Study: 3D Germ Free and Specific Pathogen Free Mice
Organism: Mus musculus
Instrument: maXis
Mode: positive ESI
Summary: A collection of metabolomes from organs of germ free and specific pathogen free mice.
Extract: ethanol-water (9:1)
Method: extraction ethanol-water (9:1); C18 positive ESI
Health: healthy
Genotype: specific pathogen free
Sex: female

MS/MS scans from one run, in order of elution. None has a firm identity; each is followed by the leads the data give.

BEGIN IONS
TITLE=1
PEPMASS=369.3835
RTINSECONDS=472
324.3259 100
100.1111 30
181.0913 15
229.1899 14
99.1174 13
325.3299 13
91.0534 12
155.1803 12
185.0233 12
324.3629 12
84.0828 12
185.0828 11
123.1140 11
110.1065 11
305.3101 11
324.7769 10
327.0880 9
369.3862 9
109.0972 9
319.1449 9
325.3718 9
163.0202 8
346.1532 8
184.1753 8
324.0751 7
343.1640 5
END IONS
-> Best ion formula, uncertain: C23H49N2O+. Estimated probability 0.85.
Structure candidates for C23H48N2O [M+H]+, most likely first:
- Stearamidopropyl dimethylamine, CCCCCCCCCCCCCCCCCC(=O)NCCCN(C)C (0.31)
- N-[3-(dimethylamino)propyl]-16-methylheptadecanamide, CC(C)CCCCCCCCCCCCCCC(=O)NCCCN(C)C (0.09)
- other (0.60)
Peak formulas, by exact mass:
- 91.0534: C7H7+
- 99.1174: C7H15+
- 100.1111: C6H14N+
- 155.1803: C11H23+
- 324.3259: C21H42NO+
- 324.3629: C22H46N+
- 369.3862: C23H49N2O+ precursor

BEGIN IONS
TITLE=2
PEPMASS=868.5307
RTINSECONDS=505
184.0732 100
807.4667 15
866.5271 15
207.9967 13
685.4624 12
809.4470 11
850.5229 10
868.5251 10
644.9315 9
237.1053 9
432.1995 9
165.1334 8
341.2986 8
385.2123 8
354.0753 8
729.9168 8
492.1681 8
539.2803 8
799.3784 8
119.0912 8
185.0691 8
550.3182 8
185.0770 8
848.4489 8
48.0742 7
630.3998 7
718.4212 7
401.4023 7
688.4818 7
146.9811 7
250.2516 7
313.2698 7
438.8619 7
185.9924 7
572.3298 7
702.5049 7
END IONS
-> Best ion formula, uncertain: C46H79NO12P+. Estimated probability 0.81.
Structure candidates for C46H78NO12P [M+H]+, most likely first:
- CCC=CCC=CCC=CCC=CCCCCC(=O)OCC(COP(=O)([O-])OCC[N+](C)(C)C)OC(=O)CCCC=CCC1C(O)CC(O)OC1C=CC(O)CCCCC (0.13)
- CCC=CCC=CCC=CCC=CCCCCC(=O)OC(COC(=O)CCCC=CCC1C(O)CC(O)OC1C=CC(O)CCCCC)COP(=O)([O-])OCC[N+](C)(C)C (0.13)
- CCCCCC(O)C=CC=CC=CC=CC(O)C(O)CCCC(=O)OC(COC(=O)CCCCCCCCc1oc(CCC)c(C)c1C)COP(=O)([O-])OCC[N+](C)(C)C (0.06)
- CCCCCC(O)C=CC=CC=CC=CC(O)C(O)CCCC(=O)OCC(COP(=O)([O-])OCC[N+](C)(C)C)OC(=O)CCCCCCCCc1oc(CCC)c(C)c1C (0.04)
- CCC=CCC=CCC=CCC=CCCCCC(=O)OCC(COP(=O)([O-])OCC[N+](C)(C)C)OC(=O)CCCCC(=O)CC1C(O)CC(O)C1C=CC(O)CCCCC (0.04)
- other (0.60)
Peak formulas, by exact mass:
- 250.2516: C17H32N+
- 385.2123: C20H34O5P+
- 807.4667: C43H70NO11P+•
- 850.5229: C46H77NO11P+
- 868.5251: C46H79NO12P+ precursor

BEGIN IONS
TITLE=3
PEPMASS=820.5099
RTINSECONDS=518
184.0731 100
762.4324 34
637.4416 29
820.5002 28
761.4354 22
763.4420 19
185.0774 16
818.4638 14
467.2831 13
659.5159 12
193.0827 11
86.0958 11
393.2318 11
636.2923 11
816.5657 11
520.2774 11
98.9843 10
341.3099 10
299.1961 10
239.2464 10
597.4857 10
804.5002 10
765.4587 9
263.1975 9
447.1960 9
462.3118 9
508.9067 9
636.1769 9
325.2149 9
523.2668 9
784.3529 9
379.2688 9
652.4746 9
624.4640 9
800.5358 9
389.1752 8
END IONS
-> Best ion formula, uncertain: C43H76NNaO10P+. This ion alone may not settle the call. Estimated probability 0.81.
Peak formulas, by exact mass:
- 86.0958: C5H12N+
- 193.0827: C9H14NaO3+
- 263.1975: C15H28NaO2+
- 379.2688: C19H39O7+
- 389.1752: C25H25O4+
- 636.2923: C30H48NNaO10P+
- 761.4354: C40H67NaO10P+
- 762.4324: C39H66NNaO10P+
- 763.4420: C39H67NNaO10P+•
- 820.5002: C43H76NNaO10P+ precursor

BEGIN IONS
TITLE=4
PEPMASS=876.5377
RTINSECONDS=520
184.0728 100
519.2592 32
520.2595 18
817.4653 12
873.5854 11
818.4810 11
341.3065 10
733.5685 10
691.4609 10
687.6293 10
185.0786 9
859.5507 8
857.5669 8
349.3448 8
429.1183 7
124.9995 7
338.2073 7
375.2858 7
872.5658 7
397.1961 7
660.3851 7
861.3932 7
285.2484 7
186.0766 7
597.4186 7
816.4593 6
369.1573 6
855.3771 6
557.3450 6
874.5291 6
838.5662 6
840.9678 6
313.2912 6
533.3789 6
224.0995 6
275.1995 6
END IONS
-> Tentatively the lipid PC 40:9;O3 (C48H78NO11P, [M+H]+). Estimated probability 0.64.
Peak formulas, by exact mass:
- 124.9995: C2H6O4P+
- 275.1995: C18H27O2+
- 338.2073: C15H33NO5P+
- 341.3065: C21H41O3+
- 349.3448: C24H45O+
- 520.2595: C28H41O7P+•
- 660.3851: C33H59NO10P+
- 817.4653: C45H70O11P+

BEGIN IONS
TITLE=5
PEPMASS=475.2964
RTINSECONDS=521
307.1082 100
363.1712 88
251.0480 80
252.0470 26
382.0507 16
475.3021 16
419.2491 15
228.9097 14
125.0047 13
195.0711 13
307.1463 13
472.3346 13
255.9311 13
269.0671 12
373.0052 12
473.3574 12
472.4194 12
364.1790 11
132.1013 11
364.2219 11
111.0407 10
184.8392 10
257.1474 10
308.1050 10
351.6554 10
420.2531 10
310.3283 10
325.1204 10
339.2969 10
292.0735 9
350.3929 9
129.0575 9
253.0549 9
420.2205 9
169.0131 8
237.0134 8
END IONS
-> Ion C28H44O4P+, likely [M+H]+ of C28H43O4P; structure open.

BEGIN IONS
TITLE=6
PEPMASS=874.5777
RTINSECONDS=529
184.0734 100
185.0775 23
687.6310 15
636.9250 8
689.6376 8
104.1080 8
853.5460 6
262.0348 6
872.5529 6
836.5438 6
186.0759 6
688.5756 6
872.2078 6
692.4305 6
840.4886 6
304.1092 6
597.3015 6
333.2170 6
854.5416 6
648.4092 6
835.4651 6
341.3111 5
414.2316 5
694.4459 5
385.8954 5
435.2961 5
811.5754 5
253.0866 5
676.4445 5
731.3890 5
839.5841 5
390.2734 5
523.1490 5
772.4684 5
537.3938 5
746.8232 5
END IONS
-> Ion C46H85NO12P+, likely [M+H]+ of C46H84NO12P; structure open. Estimated probability 0.74.
Peak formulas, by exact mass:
- 253.0866: C16H13O3+
- 262.0348: C12H8NO6+
- 304.1092: C16H19NO3P+
- 333.2170: C17H34O4P+
- 435.2961: C22H43O8+
- 597.3015: C27H50O12P+
- 648.4092: C29H63NO12P+
- 687.6310: C45H83O4+

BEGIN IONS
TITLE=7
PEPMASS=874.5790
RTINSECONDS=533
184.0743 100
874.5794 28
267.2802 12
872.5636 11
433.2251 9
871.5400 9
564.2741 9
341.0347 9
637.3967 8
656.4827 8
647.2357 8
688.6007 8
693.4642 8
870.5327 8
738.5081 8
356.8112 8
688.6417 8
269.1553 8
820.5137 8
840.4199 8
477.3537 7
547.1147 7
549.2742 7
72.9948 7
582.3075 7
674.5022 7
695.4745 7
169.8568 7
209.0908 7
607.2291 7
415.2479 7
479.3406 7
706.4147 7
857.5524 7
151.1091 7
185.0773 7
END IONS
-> Best ion formula, uncertain: C46H85NO12P+. Estimated probability 0.69.
Peak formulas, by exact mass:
- 477.3537: C36H45+
- 656.4827: C33H71NO9P+
- 674.5022: C40H68NO7+
- 738.5081: C41H73NO8P+
- 857.5524: C46H82O12P+
- 874.5794: C46H85NO12P+ precursor

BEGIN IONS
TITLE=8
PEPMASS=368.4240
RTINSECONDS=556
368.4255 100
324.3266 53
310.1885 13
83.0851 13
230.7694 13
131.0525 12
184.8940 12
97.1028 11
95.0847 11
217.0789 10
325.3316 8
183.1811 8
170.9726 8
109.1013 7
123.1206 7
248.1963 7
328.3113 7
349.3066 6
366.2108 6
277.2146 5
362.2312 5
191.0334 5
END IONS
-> Best ion formula, uncertain: C25H54N+. This scan alone may not settle the call.
